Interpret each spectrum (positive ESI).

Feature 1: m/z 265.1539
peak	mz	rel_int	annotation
1	265.155	31.30	precursor
2	249.090	6.38
3	244.902	3.95
4	219.141	3.34
5	199.064	5.17
6	190.054	8.21
7	185.076	6.38
8	177.162	5.77
9	147.023	6.99
10	124.044	7.90
11	123.041	6.38
12	121.082	5.47
13	120.081	100.00	C8H10N+
14	118.086	6.38	C5H12NO2+
15	85.076	7.90	C4H9N2+
16	84.079	10.03
Best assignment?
Ion C14H21N2O3+, likely [M+H]+ of C14H20N2O3; structure open. Likely class: Carboxylic acids and derivatives. A better scan would help confirm this. Retention time: 98 s.

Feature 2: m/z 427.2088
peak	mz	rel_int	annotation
1	427.208	44.82	precursor
2	425.121	5.62
3	410.195	7.25
4	409.203	19.38
5	392.193	23.82
6	392.152	6.51
7	391.188	100.00
8	347.983	4.88
9	345.184	8.14
10	344.170	20.56
11	343.165	65.38
12	265.152	11.83
13	245.114	4.88	C13H18NaO3+
14	215.141	5.77	C13H20NaO+
15	196.099	5.77
16	171.079	7.84	C12H11O+
17	132.076	4.88
18	120.077	5.62
What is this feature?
Tentative composition C23H32NaO6+. Retention time: 99 s.

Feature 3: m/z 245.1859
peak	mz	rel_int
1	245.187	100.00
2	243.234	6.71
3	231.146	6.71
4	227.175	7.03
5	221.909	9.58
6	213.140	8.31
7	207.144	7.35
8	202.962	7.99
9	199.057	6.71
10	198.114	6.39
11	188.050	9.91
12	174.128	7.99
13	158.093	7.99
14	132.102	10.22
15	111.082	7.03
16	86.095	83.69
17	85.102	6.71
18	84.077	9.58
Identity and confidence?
Ranked ion formulas (unconfirmed): C12H25N2O3+, score 0.62. If right, neutral C12H24N2O3, [M+H]+. Under C12H25N2O3+: fragments: 227.175 C12H23N2O2+, 174.128 C12H16N+, 132.102 C6H14NO2+, 86.095 C5H12N+. Retention time: 100 s.

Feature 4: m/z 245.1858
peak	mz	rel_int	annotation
1	245.187	20.76	precursor
2	227.165	7.31
3	215.143	4.09
4	140.112	11.40
5	132.107	5.55
6	130.063	4.09
7	128.056	8.18
8	127.088	6.43
9	87.098	10.24
10	86.096	100.00	C5H12N+
What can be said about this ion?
Tentatively Leucylleucine, CC(C)CC(N)C(=O)NC(CC(C)C)C(=O)O or a related isomer (C12H24N2O3, [M+H]+). Likely class: Carboxylic acids and derivatives. Retention time: 105 s.
Chance of each structure for C12H24N2O3 [M+H]+: Leucylleucine, CC(C)CC(N)C(=O)NC(CC(C)C)C(=O)O 0.30 | H-Leu-Ile-OH, CCC(C)C(NC(=O)C(N)CC(C)C)C(=O)O 0.05 | none of these 0.65

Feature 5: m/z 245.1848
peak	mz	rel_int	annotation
1	245.186	45.43	precursor
2	233.084	4.78
3	230.090	3.91
4	227.172	3.04
5	220.039	4.34
6	215.136	3.04
7	211.130	3.04
8	199.180	8.83	C11H23N2O+ (CH2O2 lost)
9	198.122	7.67
10	193.078	4.78
11	180.971	4.63
12	169.977	3.18
13	163.112	3.91
14	162.962	3.18
15	132.100	16.36
16	107.083	3.62
17	87.092	9.12	C4H11N2+
18	86.096	100.00	C5H12N+
What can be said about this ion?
Ion C12H25N2O3+, likely [M+H]+ of C12H24N2O3; structure open. Likely class: Carboxylic acids and derivatives. A better scan would help confirm this. Retention time: 106 s.
Chance of each structure for C12H24N2O3 [M+H]+: Leucylleucine, CC(C)CC(N)C(=O)NC(CC(C)C)C(=O)O 0.27 | H-Leu-Ile-OH, CCC(C)C(NC(=O)C(N)CC(C)C)C(=O)O 0.05 | none of these 0.68

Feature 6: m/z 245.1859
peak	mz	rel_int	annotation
1	245.185	76.61	precursor
2	234.078	4.16
3	230.099	3.99
4	230.069	4.16
5	226.219	5.89
6	224.058	5.37
7	221.131	4.33
8	211.094	3.64
9	201.134	3.99
10	199.109	3.81
11	155.081	3.64
12	132.107	15.60
13	123.073	3.64
14	109.062	4.16
15	87.097	11.44
16	87.076	3.81
17	86.095	100.00	C5H12N+
18	81.035	5.03
What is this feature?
Tentatively Leucylleucine, CC(C)CC(N)C(=O)NC(CC(C)C)C(=O)O or a related isomer (C12H24N2O3, [M+H]+). Likely class: Carboxylic acids and derivatives. Retention time: 106 s.
Chance of each structure for C12H24N2O3 [M+H]+: Leucylleucine, CC(C)CC(N)C(=O)NC(CC(C)C)C(=O)O 0.22 | H-Leu-Ile-OH, CCC(C)C(NC(=O)C(N)CC(C)C)C(=O)O 0.07 | 2-(2-aminohexanoylamino)-4-methylpentanoic acid, CCCCC(N)C(=O)NC(CC(C)C)C(=O)O 0.03 | H-Ile-Leu-OH, CCC(C)C(N)C(=O)NC(CC(C)C)C(=O)O 0.03 | none of these 0.65

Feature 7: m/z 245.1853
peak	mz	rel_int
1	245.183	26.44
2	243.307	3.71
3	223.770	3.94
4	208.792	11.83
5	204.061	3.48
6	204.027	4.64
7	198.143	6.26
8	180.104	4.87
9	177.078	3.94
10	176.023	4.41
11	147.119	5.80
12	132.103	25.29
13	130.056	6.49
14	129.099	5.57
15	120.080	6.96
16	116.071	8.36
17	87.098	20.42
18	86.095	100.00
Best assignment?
Ion formula C12H25N2O3+; adduct and structure open. A better scan would help confirm this. Much of the strong signal is not assigned to this ion. Retention time: 107 s.

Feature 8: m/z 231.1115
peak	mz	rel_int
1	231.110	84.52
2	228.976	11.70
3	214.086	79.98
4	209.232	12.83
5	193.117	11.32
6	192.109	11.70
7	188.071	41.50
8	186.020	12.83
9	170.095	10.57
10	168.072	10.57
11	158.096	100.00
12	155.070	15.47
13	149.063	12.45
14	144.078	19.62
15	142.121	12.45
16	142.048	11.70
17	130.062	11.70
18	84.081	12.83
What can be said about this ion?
Ranked ion formulas (unconfirmed): C13H15N2O2+, score 0.92. If right, neutral C13H14N2O2, [M+H]+. Under C13H15N2O2+: peaks explained: 214.086 C13H12NO2+, 188.071 C11H10NO2+, 170.095 C12H12N+, 158.096 C11H12N+, 84.081 C5H10N+. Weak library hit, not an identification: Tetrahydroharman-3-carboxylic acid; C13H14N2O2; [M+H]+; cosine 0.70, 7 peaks. Retention time: 108 s.

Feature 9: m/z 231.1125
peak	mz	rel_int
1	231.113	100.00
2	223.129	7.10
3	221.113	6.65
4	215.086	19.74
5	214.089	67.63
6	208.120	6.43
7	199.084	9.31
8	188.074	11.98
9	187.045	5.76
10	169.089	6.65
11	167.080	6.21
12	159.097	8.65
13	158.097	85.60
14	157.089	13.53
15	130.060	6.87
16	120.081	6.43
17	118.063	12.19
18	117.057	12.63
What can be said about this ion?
Ion formula C13H15N2O2+; adduct and structure open. Retention time: 109 s.

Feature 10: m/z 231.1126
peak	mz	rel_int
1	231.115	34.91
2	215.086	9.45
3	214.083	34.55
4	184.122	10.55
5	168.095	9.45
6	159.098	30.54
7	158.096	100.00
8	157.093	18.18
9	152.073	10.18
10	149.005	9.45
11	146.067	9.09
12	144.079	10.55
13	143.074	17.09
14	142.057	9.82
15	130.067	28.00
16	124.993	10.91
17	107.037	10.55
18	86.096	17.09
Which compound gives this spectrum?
Tentatively Tetrahydroharman-3-carboxylic acid, CC1NC(C(=O)O)Cc2c1[nH]c1ccccc21 or a related isomer (C13H14N2O2, [M+H]+). Retention time: 110 s.

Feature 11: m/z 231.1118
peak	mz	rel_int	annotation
1	231.115	42.92
2	225.041	6.85
3	214.085	50.00	C13H12NO2+ (NH3 lost)
4	188.069	17.58	C11H10NO2+ (C2H5N lost)
5	187.147	7.08
6	181.047	6.16
7	172.074	7.99
8	168.077	17.35
9	158.097	100.00	C11H12N+ (C2H3NO2 lost)
10	157.089	9.81
11	154.073	7.76
12	147.114	6.39
13	144.079	5.94
14	143.074	7.53
15	130.059	10.05
16	127.048	7.76
17	84.960	6.85
18	84.046	8.22
Best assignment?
Ion C13H15N2O2+, likely [M+H]+ of C13H14N2O2; structure open. A better scan would help confirm this. Retention time: 110 s.
Chance of each structure for C13H14N2O2 [M+H]+: Tetrahydroharman-3-carboxylic acid, CC1NC(C(=O)O)Cc2c1[nH]c1ccccc21 0.29 | none of these 0.71

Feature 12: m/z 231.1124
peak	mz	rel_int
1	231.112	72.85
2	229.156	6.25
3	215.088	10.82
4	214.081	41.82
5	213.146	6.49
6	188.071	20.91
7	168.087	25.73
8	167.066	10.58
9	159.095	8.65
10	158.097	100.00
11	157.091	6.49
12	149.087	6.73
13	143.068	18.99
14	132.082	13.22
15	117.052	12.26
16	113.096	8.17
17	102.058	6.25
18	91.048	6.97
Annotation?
Ion C13H15N2O2+, likely [M+H]+ of C13H14N2O2; structure open. Retention time: 113 s.

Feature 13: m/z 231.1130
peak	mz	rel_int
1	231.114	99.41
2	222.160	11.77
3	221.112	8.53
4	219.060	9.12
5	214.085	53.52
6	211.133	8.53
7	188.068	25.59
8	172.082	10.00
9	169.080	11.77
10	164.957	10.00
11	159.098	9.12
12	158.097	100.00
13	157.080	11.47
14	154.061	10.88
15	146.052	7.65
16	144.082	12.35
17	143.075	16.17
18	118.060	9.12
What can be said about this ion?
Losses from the precursor: NH3 to 214.085. Retention time: 113 s.

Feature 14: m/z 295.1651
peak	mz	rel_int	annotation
1	295.163	31.42	precursor
2	286.926	3.26
3	278.136	5.39	C15H20NO4+ (NH3 lost)
4	277.132	3.48
5	270.169	3.14
6	249.160	7.97	C14H21N2O2+ (CH2O2 lost)
7	221.105	4.38
8	215.049	3.81
9	204.091	3.26
10	187.105	3.14
11	180.084	4.15
12	171.112	3.70
13	159.088	3.14
14	137.077	6.62
15	136.075	100.00	C8H10NO+
16	119.049	6.73	C8H7O+
17	117.955	3.03
18	108.044	4.04	C6H6NO+
Annotation?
Tentatively H-Tyr-Leu-OH, CC(C)CC(NC(=O)C(N)Cc1ccc(O)cc1)C(=O)O or a related isomer (C15H22N2O4, [M+H]+). Likely class: Carboxylic acids and derivatives. Retention time: 118 s.

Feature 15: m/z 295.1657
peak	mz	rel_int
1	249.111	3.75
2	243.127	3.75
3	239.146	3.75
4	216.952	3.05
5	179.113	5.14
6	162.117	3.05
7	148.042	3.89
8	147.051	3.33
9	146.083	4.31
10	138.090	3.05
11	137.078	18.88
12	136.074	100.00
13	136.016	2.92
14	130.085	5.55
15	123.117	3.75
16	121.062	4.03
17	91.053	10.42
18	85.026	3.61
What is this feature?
Ion formula C15H23N2O4+; adduct and structure open. Retention time: 120 s.

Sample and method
Organism or sample type: Homo sapiens
Instrument: maXis
Material: feces
Extract: methanol-water (1:1)
Method: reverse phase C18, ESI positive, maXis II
Clinical group: healthy
Dataset: twin study
Repository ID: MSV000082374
